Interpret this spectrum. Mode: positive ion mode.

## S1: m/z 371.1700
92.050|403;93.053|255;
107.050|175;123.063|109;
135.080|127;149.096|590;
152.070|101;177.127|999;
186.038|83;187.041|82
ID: Ion C18H27O8+, likely [M+H]+ of C18H26O8; structure open. Estimated probability 0.88. Eluted at 339 s.
Peaks:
- 177.127: C12H17O+
- 149.096: C10H13O+
- 135.080: C9H11O+
- 107.050: C7H7O+

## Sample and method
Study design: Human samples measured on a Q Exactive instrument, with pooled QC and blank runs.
Method: Q Exactive
Run type: pooled QC
Data set: data grenoble-08-06-2020-blabla
Accession: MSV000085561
